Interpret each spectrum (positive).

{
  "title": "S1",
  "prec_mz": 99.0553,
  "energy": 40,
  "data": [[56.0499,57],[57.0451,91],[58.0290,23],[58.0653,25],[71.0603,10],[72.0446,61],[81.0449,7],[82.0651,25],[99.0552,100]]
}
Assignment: Assigned ions: 81.0449 C4H5N2+, 72.0446 C3H6NO+, 71.0603 C3H7N2+, 58.0290 C2H4NO+, 57.0451 C2H5N2+, 56.0499 C3H6N+. Best ion formula, uncertain: C4H7N2O+. Confidence 0.80. The spectrum may be mixed. Observed at 975 s.

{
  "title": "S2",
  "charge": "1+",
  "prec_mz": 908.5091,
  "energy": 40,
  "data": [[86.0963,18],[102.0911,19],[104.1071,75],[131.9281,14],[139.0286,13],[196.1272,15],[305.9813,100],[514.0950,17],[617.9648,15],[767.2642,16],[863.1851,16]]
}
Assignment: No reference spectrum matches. No formula scored well. Observed at 971 s.

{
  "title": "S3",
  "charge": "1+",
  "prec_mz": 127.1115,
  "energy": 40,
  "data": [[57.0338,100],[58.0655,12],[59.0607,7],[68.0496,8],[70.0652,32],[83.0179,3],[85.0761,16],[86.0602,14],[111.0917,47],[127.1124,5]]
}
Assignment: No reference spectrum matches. No formula scored well. Observed at 968 s.

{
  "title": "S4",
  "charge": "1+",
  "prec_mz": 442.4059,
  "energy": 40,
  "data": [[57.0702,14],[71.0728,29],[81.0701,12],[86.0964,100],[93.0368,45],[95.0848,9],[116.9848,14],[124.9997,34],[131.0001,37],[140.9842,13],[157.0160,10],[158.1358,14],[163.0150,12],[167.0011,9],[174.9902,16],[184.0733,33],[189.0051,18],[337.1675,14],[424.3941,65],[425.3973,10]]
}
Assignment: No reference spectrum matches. No formula scored well. Observed at 970 s.

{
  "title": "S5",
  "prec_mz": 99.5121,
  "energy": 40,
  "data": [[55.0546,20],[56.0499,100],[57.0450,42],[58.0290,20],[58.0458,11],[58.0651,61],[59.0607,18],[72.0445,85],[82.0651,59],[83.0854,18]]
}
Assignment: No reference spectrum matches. No formula scored well. Observed at 969 s.

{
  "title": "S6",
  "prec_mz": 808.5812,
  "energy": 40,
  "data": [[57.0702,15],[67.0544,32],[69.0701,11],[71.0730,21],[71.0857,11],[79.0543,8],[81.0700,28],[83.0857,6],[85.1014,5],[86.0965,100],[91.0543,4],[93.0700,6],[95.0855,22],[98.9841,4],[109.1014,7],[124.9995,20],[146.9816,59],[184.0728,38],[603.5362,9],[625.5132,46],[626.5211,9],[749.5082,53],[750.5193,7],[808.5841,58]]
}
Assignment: Fragments: 749.5082 C41H75NaO8P+, 146.9816 C2H5NaO4P+, 86.0965 C5H12N+, 67.0544 C5H7+. Ion C44H84NNaO8P+, likely [M+Na]+ of C44H84NO8P; structure open. Likely class: Glycerophospholipids. Confidence 0.75. Observed at 974 s.

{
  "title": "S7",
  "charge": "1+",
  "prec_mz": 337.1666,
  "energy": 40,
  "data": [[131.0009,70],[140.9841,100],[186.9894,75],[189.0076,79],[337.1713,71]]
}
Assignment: Probably not a sample metabolite as such: nickel adduct ion, NiC18H31O2+. This scan alone may not settle the call. Confidence 0.78. Observed at 969 s.

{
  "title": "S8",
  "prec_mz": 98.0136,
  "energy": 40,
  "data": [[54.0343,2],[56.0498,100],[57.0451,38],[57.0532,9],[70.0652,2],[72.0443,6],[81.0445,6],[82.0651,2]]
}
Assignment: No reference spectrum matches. No formula scored well. The spectrum may be mixed. Observed at 980 s.

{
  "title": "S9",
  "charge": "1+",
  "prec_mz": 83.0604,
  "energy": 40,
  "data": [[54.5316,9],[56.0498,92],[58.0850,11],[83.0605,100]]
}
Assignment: Ion formula C4H7N2+; adduct and structure open. This scan alone may not settle the call. Confidence 0.98. Observed at 970 s.
Candidates for C4H6N2 [M+H]+, with the chance of each: Fomepizole, Cc1cn[nH]c1, p=0.19; 1-Methylimidazole, Cn1ccnc1, p=0.05; other, p=0.76

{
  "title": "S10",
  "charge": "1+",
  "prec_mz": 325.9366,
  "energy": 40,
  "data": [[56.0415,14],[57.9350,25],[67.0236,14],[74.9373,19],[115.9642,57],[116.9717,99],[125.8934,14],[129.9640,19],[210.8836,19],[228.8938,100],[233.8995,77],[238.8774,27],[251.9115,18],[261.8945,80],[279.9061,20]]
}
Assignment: Reads as inorganic or metal-containing ion. Confidence 0.80. Observed at 969 s.

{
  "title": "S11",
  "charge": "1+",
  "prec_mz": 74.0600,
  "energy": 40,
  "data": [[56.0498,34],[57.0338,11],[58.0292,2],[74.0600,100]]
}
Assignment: Assigned ions: 58.0292 C2H4NO+, 57.0338 C3H5O+, 56.0498 C3H6N+. Ion C3H8NO+, likely [M+H]+ of C3H7NO; structure open. Confidence 0.95. Observed at 977 s.
Candidates for C3H7NO [M+H]+, with the chance of each: Aminoacetone, CC(=O)CN, p=0.27; Acetone oxime, CC(C)=NO, p=0.06; N-Methylacetamide, CNC(C)=O, p=0.03; 3-Aminopropanal, NCCC=O, p=0.03; other, p=0.61

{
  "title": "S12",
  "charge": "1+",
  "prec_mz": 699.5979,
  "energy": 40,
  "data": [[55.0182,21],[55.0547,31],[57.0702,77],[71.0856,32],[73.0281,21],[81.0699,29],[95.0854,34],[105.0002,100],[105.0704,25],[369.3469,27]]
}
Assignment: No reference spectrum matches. No formula scored well. Observed at 972 s.

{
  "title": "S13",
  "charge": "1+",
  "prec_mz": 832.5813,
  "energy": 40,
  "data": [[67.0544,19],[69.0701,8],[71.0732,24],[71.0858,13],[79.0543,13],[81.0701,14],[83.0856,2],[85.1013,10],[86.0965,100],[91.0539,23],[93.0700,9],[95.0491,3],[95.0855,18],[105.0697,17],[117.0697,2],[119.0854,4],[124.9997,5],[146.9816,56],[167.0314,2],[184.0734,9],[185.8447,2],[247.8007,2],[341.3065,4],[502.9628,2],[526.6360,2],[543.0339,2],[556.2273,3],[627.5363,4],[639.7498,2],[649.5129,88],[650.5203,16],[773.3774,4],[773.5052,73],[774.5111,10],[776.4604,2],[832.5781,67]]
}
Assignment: Main product ions: 146.9816 C2H5NaO4P+, 86.0965 C5H12N+. Ion C46H84NNaO8P+, likely [M+Na]+ of C46H84NO8P; structure open. Confidence 0.83. Observed at 979 s.

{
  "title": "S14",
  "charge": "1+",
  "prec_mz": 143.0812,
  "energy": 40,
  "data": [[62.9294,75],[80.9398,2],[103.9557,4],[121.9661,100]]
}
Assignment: Best ion formula, uncertain: C6H11N2O2+. Much of the strong signal is not assigned to this ion. Observed at 976 s.

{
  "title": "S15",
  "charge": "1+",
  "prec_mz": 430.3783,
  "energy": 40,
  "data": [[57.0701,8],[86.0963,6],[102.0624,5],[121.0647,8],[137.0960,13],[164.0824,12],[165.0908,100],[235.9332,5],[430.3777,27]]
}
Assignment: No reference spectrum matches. No formula scored well. Observed at 971 s.

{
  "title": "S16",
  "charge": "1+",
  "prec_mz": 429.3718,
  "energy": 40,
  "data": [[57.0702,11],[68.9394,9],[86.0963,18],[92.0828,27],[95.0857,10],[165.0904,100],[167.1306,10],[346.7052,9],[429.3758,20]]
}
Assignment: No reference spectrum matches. No formula scored well. Observed at 973 s.

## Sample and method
Organism: Canis lupus familiaris
Instrument: Thermo Q Exactive Orbitrap
Material: serum
This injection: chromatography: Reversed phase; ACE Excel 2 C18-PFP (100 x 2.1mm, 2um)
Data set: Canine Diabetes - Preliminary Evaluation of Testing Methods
